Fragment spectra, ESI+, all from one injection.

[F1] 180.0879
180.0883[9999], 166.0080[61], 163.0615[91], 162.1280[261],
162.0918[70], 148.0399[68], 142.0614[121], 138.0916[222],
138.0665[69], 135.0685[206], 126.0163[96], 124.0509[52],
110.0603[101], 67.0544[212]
Tentative composition C7H10N5O+. Elutes at 423 s.

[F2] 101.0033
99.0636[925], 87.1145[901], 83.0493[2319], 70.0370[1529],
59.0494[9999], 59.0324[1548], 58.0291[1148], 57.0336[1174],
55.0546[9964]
Ion formula C2H6NaOS+; adduct and structure open. This ion alone may not settle the call. Elutes at 323 s.

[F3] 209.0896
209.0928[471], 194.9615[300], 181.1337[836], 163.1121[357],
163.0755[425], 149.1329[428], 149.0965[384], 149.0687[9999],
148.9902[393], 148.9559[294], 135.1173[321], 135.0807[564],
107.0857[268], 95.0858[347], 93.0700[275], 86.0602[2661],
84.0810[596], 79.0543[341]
Tentative composition C8H14N2NaO3+. Elutes at 463 s.
Annotated peaks: 84.0810 C5H10N+ (C3H4NNaO3 lost); 86.0602 C4H8NO+ (C4H6NNaO2 lost); 149.0687 C6H10N2NaO+ (C2H4O2 lost)
Ranked candidates for C8H14N2O3 [M+Na]+: N-[2-(diacetylamino)ethyl]acetamide, CC(=O)NCCN(C(C)=O)C(C)=O: 0.30; not listed: 0.70

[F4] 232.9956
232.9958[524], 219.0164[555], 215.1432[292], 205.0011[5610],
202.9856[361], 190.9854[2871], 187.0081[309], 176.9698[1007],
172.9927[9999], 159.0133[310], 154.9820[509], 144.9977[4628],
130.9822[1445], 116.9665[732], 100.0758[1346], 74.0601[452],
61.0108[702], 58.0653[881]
Neutral losses: CO to 205.0011, C2H2O to 190.9854. No confident formula. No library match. Elutes at 496 s.

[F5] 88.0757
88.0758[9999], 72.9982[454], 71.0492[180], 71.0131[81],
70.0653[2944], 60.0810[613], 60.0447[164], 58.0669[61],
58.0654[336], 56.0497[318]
Likely formula C4H9NO ([M+H]+, ion C4H10NO+). This scan alone may not settle the call. Elutes at 316 s.
Annotated peaks: 56.0497 C3H6N+ (CH4O lost); 58.0654 C3H8N+ (CH2O lost); 60.0447 C2H6NO+ (C2H4 lost); 60.0810 C3H10N+ (CO lost); 70.0653 C4H8N+ (H2O lost); 71.0492 C4H7O+ (NH3 lost); 88.0758 precursor
Ranked candidates for C4H9NO [M+H]+: 2-(1-Aziridinyl)ethanol, OCCN1CC1: 0.17; butanal oxime, CCCC=NO: 0.03; N-propylformamide, CCCNC=O: 0.03; not listed: 0.77

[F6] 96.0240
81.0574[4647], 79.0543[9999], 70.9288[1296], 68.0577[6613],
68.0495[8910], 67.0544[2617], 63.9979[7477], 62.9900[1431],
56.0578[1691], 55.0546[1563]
Neutral losses: CH4O to 63.9979. No confident formula. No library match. Elutes at 294 s.

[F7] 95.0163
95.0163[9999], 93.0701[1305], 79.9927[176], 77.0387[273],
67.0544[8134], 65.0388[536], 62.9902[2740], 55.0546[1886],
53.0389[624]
Likely formula C2H6O2S ([M+H]+, ion C2H7O2S+). Elutes at 474 s.

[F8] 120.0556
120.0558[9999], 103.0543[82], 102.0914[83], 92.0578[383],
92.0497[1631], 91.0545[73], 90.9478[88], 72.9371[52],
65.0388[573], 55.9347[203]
Tentatively Benzotriazole, c1ccc2n[nH]nc2c1 (C6H5N3, [M+H]+). Elutes at 462 s.

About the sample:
Mass spectrometer: Q Exactive HF
Run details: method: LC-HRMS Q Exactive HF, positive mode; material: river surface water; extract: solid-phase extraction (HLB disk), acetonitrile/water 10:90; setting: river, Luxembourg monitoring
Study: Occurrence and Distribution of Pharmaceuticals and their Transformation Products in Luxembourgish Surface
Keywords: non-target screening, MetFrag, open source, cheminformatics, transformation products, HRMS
